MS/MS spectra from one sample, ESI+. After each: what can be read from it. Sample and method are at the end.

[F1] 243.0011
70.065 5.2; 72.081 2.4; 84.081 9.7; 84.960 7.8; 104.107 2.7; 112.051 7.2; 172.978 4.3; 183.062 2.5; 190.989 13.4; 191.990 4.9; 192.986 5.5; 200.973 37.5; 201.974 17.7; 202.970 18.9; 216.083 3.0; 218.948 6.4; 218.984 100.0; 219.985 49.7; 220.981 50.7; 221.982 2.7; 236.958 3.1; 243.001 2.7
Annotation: Reads as inorganic or metal-containing ion. Confidence 0.80. It comes off at 14 s.

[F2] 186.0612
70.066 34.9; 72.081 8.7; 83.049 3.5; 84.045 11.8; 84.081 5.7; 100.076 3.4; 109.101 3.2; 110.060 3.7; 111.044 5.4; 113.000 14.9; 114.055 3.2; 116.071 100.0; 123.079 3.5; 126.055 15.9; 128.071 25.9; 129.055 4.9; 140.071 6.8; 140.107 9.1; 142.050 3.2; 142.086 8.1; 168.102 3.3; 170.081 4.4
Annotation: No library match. Formula: undetermined. By mass alone: 116.071 C5H10NO2+. It comes off at 18 s.

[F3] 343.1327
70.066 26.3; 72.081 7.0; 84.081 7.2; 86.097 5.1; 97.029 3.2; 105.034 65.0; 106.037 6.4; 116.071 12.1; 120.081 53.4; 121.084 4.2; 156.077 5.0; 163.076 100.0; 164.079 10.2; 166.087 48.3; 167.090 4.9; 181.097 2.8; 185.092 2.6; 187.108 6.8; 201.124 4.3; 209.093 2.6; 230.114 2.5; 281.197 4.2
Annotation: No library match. Ranked ion formulas (unconfirmed): C15H23N2O5S+ (score 0.53, explains 88%). The first would be C15H22N2O5S as [M+H]+. If C15H23N2O5S+: assigned ions: 201.124 C9H17N2O3+, 187.108 C8H15N2O3+, 166.087 C9H12NO2+, 163.076 C10H11O2+, 120.081 C8H10N+, 116.071 C5H10NO2+, 105.034 C7H5O+, 86.097 C5H12N+, 84.081 C5H10N+, 72.081 C4H10N+, 70.066 C4H8N+. It comes off at 33 s.

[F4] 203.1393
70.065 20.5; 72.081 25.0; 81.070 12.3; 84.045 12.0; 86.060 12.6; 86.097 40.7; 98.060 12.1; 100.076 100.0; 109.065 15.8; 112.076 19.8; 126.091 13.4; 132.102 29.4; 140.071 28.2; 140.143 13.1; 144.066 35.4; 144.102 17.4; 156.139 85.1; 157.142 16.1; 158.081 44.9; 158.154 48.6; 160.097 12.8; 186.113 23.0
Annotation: Composition C9H19N2O3+; not identified further. A better scan would help confirm this. Confidence 0.95. It comes off at 34 s.
Fragment ions: 186.113 C9H16NO3+ | 160.097 C7H14NO3+ | 158.081 C7H12NO3+ | 144.102 C7H14NO2+ | 144.066 C6H10NO3+ | 140.071 C7H10NO2+ | 132.102 C6H14NO2+ | 126.091 C7H12NO+ | 112.076 C6H10NO+ | 109.065 C7H9O+ | 100.076 C5H10NO+ | 98.060 C5H8NO+ | 86.097 C5H12N+ | 86.060 C4H8NO+ | 84.045 C4H6NO+ | 81.070 C6H9+ | 72.081 C4H10N+ | 70.065 C4H8N+

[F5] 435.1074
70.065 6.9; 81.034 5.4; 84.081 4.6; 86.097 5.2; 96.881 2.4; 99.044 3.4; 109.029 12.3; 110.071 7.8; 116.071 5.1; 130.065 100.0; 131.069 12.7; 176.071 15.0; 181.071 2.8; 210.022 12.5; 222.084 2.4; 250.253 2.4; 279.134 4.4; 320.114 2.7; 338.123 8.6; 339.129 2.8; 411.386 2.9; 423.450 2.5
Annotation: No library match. Ranked ion formulas (unconfirmed): C16H23N2O10S+ (score 0.21, explains 77%). By mass alone: 130.065 C9H8N+, 116.071 C5H10NO2+, 110.071 C5H8N3+, 109.029 C6H5O2+, 86.097 C5H12N+, 81.034 C5H5O+, 70.065 C4H8N+. Commonly read as 130.065 (indole methylene), though other structures fit. It comes off at 53 s.

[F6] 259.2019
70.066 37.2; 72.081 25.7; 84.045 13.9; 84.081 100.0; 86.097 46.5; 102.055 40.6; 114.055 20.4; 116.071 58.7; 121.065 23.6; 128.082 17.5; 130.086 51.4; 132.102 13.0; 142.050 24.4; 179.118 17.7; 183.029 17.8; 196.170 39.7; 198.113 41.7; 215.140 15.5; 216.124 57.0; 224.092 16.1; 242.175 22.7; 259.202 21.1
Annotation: Ion C13H27N2O3+, likely [M+H]+ of C13H26N2O3; structure open. Likely class: Carboxylic acids and derivatives. Confidence 0.82. It comes off at 54 s.
Structure candidates for C13H26N2O3 [M+H]+, most likely first: 0.17 5-amino-2-(octanoylamino)pentanoic acid, CCCCCCCC(=O)NC(CCCN)C(=O)O | 0.06 6-amino-2-(heptanoylamino)hexanoic acid, CCCCCCC(=O)NC(CCCCN)C(=O)O (in silico) | 0.77 other
Fragment ions: 259.202 C13H27N2O3+ precursor | 242.175 C13H24NO3+ | 215.140 C10H19N2O3+ | 196.170 C12H22NO+ | 179.118 C10H15N2O+ | 142.050 C6H8NO3+ | 132.102 C6H14NO2+ | 130.086 C6H12NO2+ | 121.065 C8H9O+ | 116.071 C5H10NO2+ | 114.055 C5H8NO2+ | 102.055 C4H8NO2+ | 86.097 C5H12N+ | 84.081 C5H10N+ | 84.045 C4H6NO+ | 72.081 C4H10N+ | 70.066 C4H8N+

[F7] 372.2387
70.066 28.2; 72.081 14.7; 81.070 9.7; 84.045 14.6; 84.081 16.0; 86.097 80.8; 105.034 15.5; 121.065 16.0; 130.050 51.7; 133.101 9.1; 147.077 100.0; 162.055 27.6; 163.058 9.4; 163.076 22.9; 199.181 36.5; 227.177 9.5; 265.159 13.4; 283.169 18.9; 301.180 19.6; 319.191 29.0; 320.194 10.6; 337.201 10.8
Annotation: Best ion formula, uncertain: C19H34NO6+. Confidence 0.53. It comes off at 74 s.
Fragment ions: 337.201 C19H29O5+ | 319.191 C19H27O4+ | 301.180 C19H25O3+ | 283.169 C19H23O2+ | 163.076 C10H11O2+ | 162.055 C9H8NO2+ | 133.101 C10H13+ | 130.050 C5H8NO3+ | 121.065 C8H9O+ | 105.034 C7H5O+ | 86.097 C5H12N+ | 84.081 C5H10N+ | 84.045 C4H6NO+ | 81.070 C6H9+ | 72.081 C4H10N+ | 70.066 C4H8N+

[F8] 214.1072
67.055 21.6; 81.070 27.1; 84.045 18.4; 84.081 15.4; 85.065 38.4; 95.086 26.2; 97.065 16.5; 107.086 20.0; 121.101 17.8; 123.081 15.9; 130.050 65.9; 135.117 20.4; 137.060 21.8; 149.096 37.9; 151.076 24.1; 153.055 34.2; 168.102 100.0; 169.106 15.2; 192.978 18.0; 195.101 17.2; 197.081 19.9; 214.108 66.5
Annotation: Best ion formula, uncertain: C10H16NO4+. Confidence 0.84. It comes off at 84 s.
Structure candidates, most likely first: 0.26 Cantharidin, CC12C(=O)OC(=O)C1(C)C1CCC2O1 as [M+NH4]+ | 0.03 kainic acid, C=C(C)C1CNC(C(=O)O)C1CC(=O)O as [M+H]+ | 0.71 other
Fragment ions: 214.108 C10H16NO4+ precursor | 197.081 C10H13O4+ | 168.102 C9H14NO2+ | 153.055 C8H9O3+ | 151.076 C9H11O2+ | 137.060 C8H9O2+ | 130.050 C5H8NO3+ | 123.081 C8H11O+ | 107.086 C8H11+ | 97.065 C6H9O+ | 95.086 C7H11+ | 85.065 C5H9O+ | 84.081 C5H10N+ | 84.045 C4H6NO+ | 81.070 C6H9+ | 67.055 C5H7+

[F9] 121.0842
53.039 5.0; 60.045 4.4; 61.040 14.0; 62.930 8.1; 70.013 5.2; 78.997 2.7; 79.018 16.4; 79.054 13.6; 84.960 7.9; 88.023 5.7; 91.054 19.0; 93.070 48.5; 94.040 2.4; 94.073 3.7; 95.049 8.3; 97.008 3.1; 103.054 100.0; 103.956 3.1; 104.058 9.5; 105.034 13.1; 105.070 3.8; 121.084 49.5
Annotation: Composition C8H10N+; not identified further. What was isolated is the M+1 isotope of that ion. Confidence 0.97. It comes off at 86 s.

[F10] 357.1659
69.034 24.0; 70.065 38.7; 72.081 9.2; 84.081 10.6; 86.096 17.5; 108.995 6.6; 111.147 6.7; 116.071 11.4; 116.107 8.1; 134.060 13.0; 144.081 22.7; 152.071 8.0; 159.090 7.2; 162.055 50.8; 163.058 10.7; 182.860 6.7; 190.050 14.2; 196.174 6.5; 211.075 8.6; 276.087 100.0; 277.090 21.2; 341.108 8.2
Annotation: Best ion formula, uncertain: C16H25N2O7+. This ion alone may not settle the call. Confidence 0.73. It comes off at 90 s.
Fragment ions: 276.087 C14H14NO5+ | 211.075 C14H11O2+ | 190.050 C10H8NO3+ | 162.055 C9H8NO2+ | 152.071 C8H10NO2+ | 144.081 C10H10N+ | 134.060 C8H8NO+ | 116.107 C6H14NO+ | 116.071 C5H10NO2+ | 86.096 C5H12N+ | 84.081 C5H10N+ | 72.081 C4H10N+ | 70.065 C4H8N+ | 69.034 C4H5O+

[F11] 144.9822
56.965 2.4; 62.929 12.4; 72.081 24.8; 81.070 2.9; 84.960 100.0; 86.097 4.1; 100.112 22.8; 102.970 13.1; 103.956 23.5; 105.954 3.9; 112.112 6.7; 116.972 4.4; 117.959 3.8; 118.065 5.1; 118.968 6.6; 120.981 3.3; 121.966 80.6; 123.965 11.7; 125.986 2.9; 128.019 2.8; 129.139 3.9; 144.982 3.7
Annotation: Reads as inorganic or metal-containing ion. Confidence 0.80. It comes off at 95 s.

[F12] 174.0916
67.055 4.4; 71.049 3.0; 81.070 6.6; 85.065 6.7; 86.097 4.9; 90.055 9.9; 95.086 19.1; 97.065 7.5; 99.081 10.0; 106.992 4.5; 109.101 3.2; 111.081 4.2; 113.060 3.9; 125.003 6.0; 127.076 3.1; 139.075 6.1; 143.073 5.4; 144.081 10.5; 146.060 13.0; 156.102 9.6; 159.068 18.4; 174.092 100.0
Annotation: Composition C11H12NO+; not identified further. It comes off at 111 s.

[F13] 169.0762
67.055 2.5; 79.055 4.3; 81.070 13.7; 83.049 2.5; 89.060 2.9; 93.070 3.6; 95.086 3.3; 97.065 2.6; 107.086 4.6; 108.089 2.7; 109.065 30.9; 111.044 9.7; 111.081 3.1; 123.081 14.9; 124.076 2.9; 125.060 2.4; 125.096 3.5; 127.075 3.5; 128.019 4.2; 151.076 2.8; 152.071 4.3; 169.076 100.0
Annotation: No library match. Formula: undetermined. By mass alone: 107.086 C8H11+, 95.086 C7H11+, 93.070 C7H9+, 81.070 C6H9+, 79.055 C6H7+. It comes off at 111 s.

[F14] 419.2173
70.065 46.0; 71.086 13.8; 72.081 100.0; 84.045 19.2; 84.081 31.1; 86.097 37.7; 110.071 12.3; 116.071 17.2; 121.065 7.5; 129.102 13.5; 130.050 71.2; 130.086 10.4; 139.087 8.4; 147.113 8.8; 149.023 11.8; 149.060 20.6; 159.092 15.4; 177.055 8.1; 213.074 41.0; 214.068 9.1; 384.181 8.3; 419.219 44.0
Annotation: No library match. Formula: undetermined. By mass alone: 159.092 C10H11N2+, 147.113 C6H15N2O2+, 139.087 C7H11N2O+, 130.086 C6H12NO2+, 130.050 C5H8NO3+, 129.102 C6H13N2O+, 121.065 C8H9O+, 116.071 C5H10NO2+, 110.071 C5H8N3+, 86.097 C5H12N+, 84.081 C5H10N+, 84.045 C4H6NO+, 72.081 C4H10N+, 71.086 C5H11+, 70.065 C4H8N+. Commonly read as 159.092 (tryptophan immonium), 86.097 (leucine or isoleucine immonium), 84.081 (lysine or pipecolate immonium), though other structures fit. It comes off at 118 s.

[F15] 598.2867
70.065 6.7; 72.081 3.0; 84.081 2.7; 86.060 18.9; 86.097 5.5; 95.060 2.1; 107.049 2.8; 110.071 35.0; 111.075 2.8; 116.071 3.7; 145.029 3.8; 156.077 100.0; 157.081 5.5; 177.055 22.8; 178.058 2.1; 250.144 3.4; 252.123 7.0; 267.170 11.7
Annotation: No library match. Formula: undetermined. By mass alone: 156.077 C6H10N3O2+, 110.071 C5H8N3+, 86.097 C5H12N+, 86.060 C4H8NO+, 70.065 C4H8N+. Commonly read as 110.071 (histidine immonium), though other structures fit. It comes off at 126 s.

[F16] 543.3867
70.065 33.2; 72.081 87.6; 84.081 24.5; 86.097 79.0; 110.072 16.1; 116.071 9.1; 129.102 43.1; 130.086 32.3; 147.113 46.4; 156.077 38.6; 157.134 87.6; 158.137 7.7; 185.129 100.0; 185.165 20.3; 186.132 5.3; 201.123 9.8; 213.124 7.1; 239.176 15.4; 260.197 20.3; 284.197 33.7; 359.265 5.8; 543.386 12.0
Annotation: Ion C26H51N6O6+, likely [M+H]+ of C26H50N6O6; structure open. Likely class: Carboxylic acids and derivatives. Confidence 0.78. It comes off at 128 s.
Fragment ions: 543.386 C26H51N6O6+ precursor | 359.265 C17H35N4O4+ | 284.197 C14H26N3O3+ | 260.197 C12H26N3O3+ | 239.176 C13H23N2O2+ | 213.124 C10H17N2O3+ | 201.123 C9H17N2O3+ | 185.165 C10H21N2O+ | 185.129 C9H17N2O2+ | 157.134 C8H17N2O+ | 156.077 C6H10N3O2+ | 147.113 C6H15N2O2+ | 130.086 C6H12NO2+ | 129.102 C6H13N2O+ | 116.071 C5H10NO2+ | 110.072 C5H8N3+ | 86.097 C5H12N+ | 84.081 C5H10N+ | 72.081 C4H10N+ | 70.065 C4H8N+

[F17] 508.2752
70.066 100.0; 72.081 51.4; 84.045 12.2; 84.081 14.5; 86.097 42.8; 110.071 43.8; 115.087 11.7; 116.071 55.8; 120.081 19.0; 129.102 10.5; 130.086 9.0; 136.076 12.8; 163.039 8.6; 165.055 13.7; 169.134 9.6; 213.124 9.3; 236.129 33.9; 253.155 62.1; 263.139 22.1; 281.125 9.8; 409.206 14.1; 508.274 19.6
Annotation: Ion C22H39N5NaO7+, likely [M+Na]+ of C22H39N5O7; structure open. A better scan would help confirm this. Confidence 0.72. It comes off at 135 s.
Fragment ions: 508.274 C22H39N5NaO7+ precursor | 409.206 C17H30N4NaO6+ | 281.125 C12H17N4O4+ | 263.139 C14H19N2O3+ | 253.155 C13H21N2O3+ | 236.129 C13H18NO3+ | 213.124 C10H17N2O3+ | 169.134 C9H17N2O+ | 165.055 C9H9O3+ | 163.039 C9H7O3+ | 136.076 C8H10NO+ | 130.086 C6H12NO2+ | 129.102 C6H13N2O+ | 120.081 C8H10N+ | 116.071 C5H10NO2+ | 115.087 C5H11N2O+ | 110.071 C5H8N3+ | 86.097 C5H12N+ | 84.081 C5H10N+ | 84.045 C4H6NO+ | 72.081 C4H10N+ | 70.066 C4H8N+

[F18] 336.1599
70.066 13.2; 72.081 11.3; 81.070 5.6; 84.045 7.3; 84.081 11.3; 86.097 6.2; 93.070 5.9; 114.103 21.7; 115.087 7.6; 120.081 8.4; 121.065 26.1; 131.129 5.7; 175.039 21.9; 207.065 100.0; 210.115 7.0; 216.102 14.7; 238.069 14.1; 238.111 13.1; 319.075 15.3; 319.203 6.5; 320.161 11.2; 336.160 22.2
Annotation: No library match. Formula: undetermined. By mass alone: 131.129 C5H15N4+, 121.065 C8H9O+, 120.081 C8H10N+, 115.087 C5H11N2O+, 114.103 C5H12N3+, 93.070 C7H9+, 86.097 C5H12N+, 84.081 C5H10N+, 84.045 C4H6NO+, 81.070 C6H9+, 72.081 C4H10N+, 70.066 C4H8N+. It comes off at 138 s.

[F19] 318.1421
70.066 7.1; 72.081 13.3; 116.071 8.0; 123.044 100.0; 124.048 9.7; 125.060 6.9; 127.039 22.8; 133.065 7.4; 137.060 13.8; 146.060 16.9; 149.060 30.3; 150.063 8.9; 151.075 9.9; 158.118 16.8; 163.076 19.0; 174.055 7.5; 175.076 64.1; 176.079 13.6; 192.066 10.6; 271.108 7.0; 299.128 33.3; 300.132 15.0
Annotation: Best ion formula, uncertain: C18H21O5+. What was isolated is the M+1 isotope of that ion. Confidence 0.89. It comes off at 142 s.

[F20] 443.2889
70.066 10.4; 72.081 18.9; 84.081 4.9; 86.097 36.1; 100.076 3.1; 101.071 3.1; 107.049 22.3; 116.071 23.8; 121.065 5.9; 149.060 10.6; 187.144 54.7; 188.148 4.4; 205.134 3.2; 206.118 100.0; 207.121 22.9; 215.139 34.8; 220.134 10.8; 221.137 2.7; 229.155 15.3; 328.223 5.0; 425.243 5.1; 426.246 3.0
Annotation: Ion C21H39N4O6+, likely [M+H]+ of C21H38N4O6; structure open. Confidence 0.80. It comes off at 154 s.
Fragment ions: 328.223 C16H30N3O4+ | 229.155 C11H21N2O3+ | 220.134 C13H18NO2+ | 215.139 C10H19N2O3+ | 206.118 C12H16NO2+ | 187.144 C9H19N2O2+ | 149.060 C9H9O2+ | 121.065 C8H9O+ | 116.071 C5H10NO2+ | 107.049 C7H7O+ | 86.097 C5H12N+ | 84.081 C5H10N+ | 72.081 C4H10N+ | 70.066 C4H8N+

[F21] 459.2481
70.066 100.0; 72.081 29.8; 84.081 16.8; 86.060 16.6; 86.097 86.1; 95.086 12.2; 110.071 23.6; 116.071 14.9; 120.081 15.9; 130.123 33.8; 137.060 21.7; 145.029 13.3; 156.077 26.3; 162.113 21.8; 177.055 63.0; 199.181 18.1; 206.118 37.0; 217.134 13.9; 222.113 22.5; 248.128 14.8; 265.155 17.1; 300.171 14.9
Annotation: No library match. Formula: undetermined. By mass alone: 162.113 C7H16NO3+, 156.077 C6H10N3O2+, 137.060 C8H9O2+, 130.123 C7H16NO+, 120.081 C8H10N+, 116.071 C5H10NO2+, 110.071 C5H8N3+, 95.086 C7H11+, 86.097 C5H12N+, 86.060 C4H8NO+, 84.081 C5H10N+, 72.081 C4H10N+, 70.066 C4H8N+. Commonly read as 120.081 (phenylalanine immonium), 110.071 (histidine immonium), 86.097 (leucine or isoleucine immonium), though other structures fit. It comes off at 166 s.

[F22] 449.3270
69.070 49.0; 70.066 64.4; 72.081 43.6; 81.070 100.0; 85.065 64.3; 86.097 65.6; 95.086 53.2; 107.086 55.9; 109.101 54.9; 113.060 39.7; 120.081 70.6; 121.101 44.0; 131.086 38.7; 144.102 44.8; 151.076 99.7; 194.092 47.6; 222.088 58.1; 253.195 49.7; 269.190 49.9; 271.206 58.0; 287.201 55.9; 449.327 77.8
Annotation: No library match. Formula: undetermined. By mass alone: 151.076 C9H11O2+, 144.102 C7H14NO2+, 131.086 C10H11+, 120.081 C8H10N+, 113.060 C6H9O2+, 109.101 C8H13+, 107.086 C8H11+, 95.086 C7H11+, 86.097 C5H12N+, 85.065 C5H9O+, 81.070 C6H9+, 72.081 C4H10N+, 70.066 C4H8N+, 69.070 C5H9+. Commonly read as 120.081 (phenylalanine immonium), 86.097 (leucine or isoleucine immonium), 70.066 (proline immonium), though other structures fit. It comes off at 167 s.

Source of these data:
Organism: Mus musculus
Instrument: Q Exactive
Run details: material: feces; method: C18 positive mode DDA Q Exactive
Study: Maternal Infant Mouse Antibiotics
